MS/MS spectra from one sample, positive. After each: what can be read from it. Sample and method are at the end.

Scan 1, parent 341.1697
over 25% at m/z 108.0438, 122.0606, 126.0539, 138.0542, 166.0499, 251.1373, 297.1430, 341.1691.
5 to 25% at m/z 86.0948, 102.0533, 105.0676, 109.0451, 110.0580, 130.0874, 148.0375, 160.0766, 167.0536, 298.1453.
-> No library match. No formula scored well. Fragments with one fitting formula: 122.0606 C7H8NO+. Retention 146 s.

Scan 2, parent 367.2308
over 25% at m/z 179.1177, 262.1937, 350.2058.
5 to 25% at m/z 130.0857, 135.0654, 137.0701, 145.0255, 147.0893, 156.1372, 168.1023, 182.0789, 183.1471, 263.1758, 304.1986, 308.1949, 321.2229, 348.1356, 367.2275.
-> Tentative composition C16H32N4NaO4+. Retention 151 s.
Annotated peaks: m/z 130.0857 C6H12NO2+ | m/z 137.0701 C7H9N2O+ | m/z 147.0893 C7H12N2Na+ | m/z 156.1372 C9H18NO+ | m/z 168.1023 C9H14NO2+ | m/z 179.1177 C10H15N2O+ | m/z 182.0789 C7H13NNaO3+ | m/z 183.1471 C8H20N2NaO+ | m/z 263.1758 C15H23N2O2+ | m/z 304.1986 C15H27N3NaO2+ loss of CH5NO2 | m/z 350.2058 C16H29N3NaO4+ loss of NH3 | m/z 367.2275 C16H32N4NaO4+ precursor

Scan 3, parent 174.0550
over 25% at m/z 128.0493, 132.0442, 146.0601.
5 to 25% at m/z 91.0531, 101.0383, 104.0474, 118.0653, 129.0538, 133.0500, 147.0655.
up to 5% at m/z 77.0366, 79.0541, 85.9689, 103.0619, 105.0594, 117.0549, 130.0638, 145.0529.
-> Ion formula C10H8NO2+; adduct and structure open. This scan alone may not settle the call. Retention 152 s.
Annotated peaks: m/z 91.0531 C7H7+ loss of C3HNO2 | m/z 101.0383 C8H5+ loss of C2H3NO2 | m/z 118.0653 C8H8N+ loss of C2O2 | m/z 128.0493 C9H6N+ loss of CH2O2 | m/z 132.0442 C8H6NO+ loss of C2H2O | m/z 146.0601 C9H8NO+ loss of CO
Possible structures for C10H7NO2 [M+H]+ (probability): 1-Nitroso-2-naphthol, O=Nc1c(O)ccc2ccccc12 9% | Quinoline-3-carboxylic acid, O=C(O)c1cnc2ccccc2c1 4% | none of these 87%

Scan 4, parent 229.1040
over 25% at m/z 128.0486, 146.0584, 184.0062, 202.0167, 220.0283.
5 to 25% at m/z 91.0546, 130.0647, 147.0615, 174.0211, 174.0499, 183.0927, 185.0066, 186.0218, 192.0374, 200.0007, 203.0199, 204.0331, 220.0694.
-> Likely calcium adduct ion: CaC9H21N2S+. Retention 153 s.

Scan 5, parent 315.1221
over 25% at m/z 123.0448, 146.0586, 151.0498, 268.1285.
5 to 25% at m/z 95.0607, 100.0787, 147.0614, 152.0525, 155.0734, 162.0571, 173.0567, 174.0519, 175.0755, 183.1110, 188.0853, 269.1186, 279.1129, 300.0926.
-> Tentative composition C18H19O5+. Another ion of the same compound would help confirm this. Much of the strong signal is not assigned to this ion. Retention 159 s.

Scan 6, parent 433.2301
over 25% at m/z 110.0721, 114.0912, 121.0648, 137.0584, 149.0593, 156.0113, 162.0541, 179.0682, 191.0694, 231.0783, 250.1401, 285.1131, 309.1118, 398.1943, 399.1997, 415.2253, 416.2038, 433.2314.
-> Tentative composition C23H33N2O6+. This scan alone may not settle the call. Retention 159 s.
Annotated peaks: m/z 114.0912 C6H12NO+ | m/z 121.0648 C8H9O+ | m/z 149.0593 C9H9O2+ | m/z 162.0541 C9H8NO2+ | m/z 191.0694 C11H11O3+ | m/z 285.1131 C20H15NO+• | m/z 398.1943 C23H28NO5+ loss of H2O + NH3 | m/z 433.2314 C23H33N2O6+ precursor

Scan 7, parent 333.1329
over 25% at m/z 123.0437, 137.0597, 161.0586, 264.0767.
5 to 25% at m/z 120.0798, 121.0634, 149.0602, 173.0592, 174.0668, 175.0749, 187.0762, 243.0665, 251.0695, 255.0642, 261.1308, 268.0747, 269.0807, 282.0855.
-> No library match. No formula scored well. Losses from the precursor: C6H10O4 to 187.0762. Fragments with one fitting formula: 120.0798 C8H10N+. Retention 160 s.

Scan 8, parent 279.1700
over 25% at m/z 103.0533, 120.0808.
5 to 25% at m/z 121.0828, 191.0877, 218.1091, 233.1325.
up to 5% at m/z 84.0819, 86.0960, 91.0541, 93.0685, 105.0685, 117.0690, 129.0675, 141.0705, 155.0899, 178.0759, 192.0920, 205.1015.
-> [M+H]+ of C15H22N2O3; a weak lead is Phenylalanylisoleucine, CCC(C)C(NC(=O)C(N)Cc1ccccc1)C(=O)O or something close to it. Retention 165 s.
Annotated peaks: m/z 103.0533 C8H7+ | m/z 117.0690 C9H9+ | m/z 120.0808 C8H10N+

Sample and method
Source: Mus musculus
MS platform: maXis
Treatment: drinking water only (control)
Method: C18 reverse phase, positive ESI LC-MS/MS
Time: day after treatment: d12
Treatment stage: Post-treatment
Material: feces
Keywords: Metabolomics
Repository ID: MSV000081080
